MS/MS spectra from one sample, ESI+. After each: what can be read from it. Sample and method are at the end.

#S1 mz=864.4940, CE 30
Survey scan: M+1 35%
dominant (over 25%): 162.9557 [C2H5KO4P+] 184.0737 264.7755 805.4243
Likely the lipid PC 40:10 (C48H76NO8P, [M+K]+). Another ion of the same compound would help confirm this. It comes off at 6.7 min.

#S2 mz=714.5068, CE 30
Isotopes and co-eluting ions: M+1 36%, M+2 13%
dominant (over 25%): 184.0731 [C5H15NO4P+] | minor (up to 5%): 573.4995 714.5092 [C39H73NO8P+ precursor]
Tentative composition C39H73NO8P+. It comes off at 6.7 min.

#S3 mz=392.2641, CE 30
dominant (over 25%): 149.0231 [C8H5O3+] 150.0262 | intermediate (5 to 25%): 57.0699 [C4H9+] 71.0855 [C5H11+] 88.1119 [C5H14N+] 97.0651 [C6H9O+] 99.0440 [C5H7O2+] 167.0337 [C8H7O4+]
Tentative composition C19H38NO7+. Another ion of the same compound would help confirm this. The spectrum may be mixed. It comes off at 6.7 min.

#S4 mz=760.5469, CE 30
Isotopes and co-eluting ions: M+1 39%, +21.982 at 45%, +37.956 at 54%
dominant (over 25%): 102.0914 [C5H12NO+] 123.1166 [C9H15+] 146.9816 184.0738 [C5H15NO4P+] 202.1087 577.4221 [C31H62O7P+] | intermediate (5 to 25%): 84.0806 [C5H10N+] 89.0595 269.0522 285.1823 [C12H30O5P+]
A weak lead: PE 36:2;O, C41H78NO9P, [M+H]+. It comes off at 6.7 min.

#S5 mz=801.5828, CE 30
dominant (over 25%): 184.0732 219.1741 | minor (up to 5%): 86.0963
Likely the lipid PC 36:3;O (C44H82NO9P, [M+H]+). What was isolated is the M+1 isotope of that ion. The spectrum may be mixed. It comes off at 6.7 min.

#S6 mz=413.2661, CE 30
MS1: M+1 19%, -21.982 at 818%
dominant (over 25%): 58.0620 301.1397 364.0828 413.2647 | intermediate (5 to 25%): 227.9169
Ion formula C24H38NaO4+; adduct and structure open. This scan alone may not settle the call. It comes off at 6.7 min.

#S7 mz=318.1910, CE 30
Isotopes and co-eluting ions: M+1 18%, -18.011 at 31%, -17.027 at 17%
dominant (over 25%): 69.0704 [C5H9+] 79.0759 97.0646 [C6H9O+] 99.0440 [C5H7O2+] 115.0753 [C6H11O2+]
Tentative composition C15H28NO6+. It comes off at 6.7 min.
Chance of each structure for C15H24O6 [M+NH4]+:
  C=CC(=O)OCCOCC(C)(C)COCCOC(=O)C=C, p=9%
  C=C(C(=O)OCCOC(=O)CCC(C)(C)C(=O)O)C(C)C, p=3%
  something else, p=88%

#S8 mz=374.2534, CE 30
dominant (over 25%): 81.0129 88.1121 [C5H14N+] 124.0643 247.1921 [C16H25NO+•]
Tentative composition C19H36NO6+. This scan alone may not settle the call. The spectrum may be mixed. It comes off at 6.7 min.

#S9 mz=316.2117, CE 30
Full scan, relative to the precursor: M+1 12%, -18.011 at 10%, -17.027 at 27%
dominant (over 25%): 88.1123 [C5H14N+] 102.0907 [C5H12NO+] 113.0592 [C6H9O2+] 221.1167 [C13H17O3+] 316.2127 [C16H30NO5+ precursor]
Tentative composition C16H30NO5+. It comes off at 6.7 min.

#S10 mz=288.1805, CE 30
dominant (over 25%): 88.0756 [C4H10NO+] 106.0860 [C4H12NO2+] | intermediate (5 to 25%): 190.9670 227.2014
Ion formula C14H26NO5+; adduct and structure open. This scan alone may not settle the call. The spectrum may be mixed. It comes off at 6.7 min.

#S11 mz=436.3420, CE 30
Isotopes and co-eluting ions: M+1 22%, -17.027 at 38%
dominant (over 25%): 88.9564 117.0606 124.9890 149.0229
Tentative composition C26H46NO4+. Some main peaks are unassigned, so the spectrum may be mixed. It comes off at 6.8 min.

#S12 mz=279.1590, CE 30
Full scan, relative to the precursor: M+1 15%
dominant (over 25%): 149.0231 [C8H5O3+] | intermediate (5 to 25%): 279.1582 [C16H23O4+ precursor] | minor (up to 5%): 74.0404 78.9170 90.0854
Tentative composition C16H23O4+. It comes off at 6.8 min.
Chance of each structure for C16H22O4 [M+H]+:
  Dibutyl phthalate, CCCCOC(=O)c1ccccc1C(=O)OCCCC, p=26%
  Diisobutyl phthalate, CC(C)COC(=O)c1ccccc1C(=O)OCC(C)C, p=5%
  Octyl hydrogen phthalate, CCCCCCCCOC(=O)c1ccccc1C(=O)O, p=4%
  something else, p=65%

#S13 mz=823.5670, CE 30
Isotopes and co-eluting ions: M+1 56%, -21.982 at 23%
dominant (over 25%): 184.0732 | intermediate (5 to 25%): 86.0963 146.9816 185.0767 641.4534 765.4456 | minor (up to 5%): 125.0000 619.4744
Likely the lipid PC 38:6;O (C46H80NO9P, [M+H]+). What was isolated is the M+1 isotope of that ion. It comes off at 6.8 min.

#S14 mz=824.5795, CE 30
dominant (over 25%): 146.9816 184.0732 [C5H15NO4P+] 641.4536 [C36H66O7P+] | intermediate (5 to 25%): 185.0765 619.4698 [C34H68O7P+] 642.4569 765.4474 | minor (up to 5%): 91.0540 93.0699 186.0786 335.2592 463.2236 620.4765 641.3131 641.5930 766.4496
Likely the lipid PC 38:5;O (C46H82NO9P, [M+H]+). This scan alone may not settle the call. The spectrum may be mixed. It comes off at 6.8 min.

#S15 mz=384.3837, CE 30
dominant (over 25%): 88.1121 [C5H14N+] 100.1119 [C6H14N+] 284.2955 384.3858 [C24H50NO2+ precursor] | intermediate (5 to 25%): 74.9143 164.1671 179.1046 366.3704
Likely formula C24H49NO2 ([M+H]+, ion C24H50NO2+). The spectrum may be mixed. It comes off at 6.8 min.

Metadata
Mass spectrometer: Thermo Orbitrap ID-X Tribrid
Sample metadata: run type: pooled QC; method: positive mode lipidomics, C18; material: Worms; chromatography: Reversed phase; Thermo Accucore Vanquish C18+ UHPLC (100 x 2.1mm, 1.5um)
Study: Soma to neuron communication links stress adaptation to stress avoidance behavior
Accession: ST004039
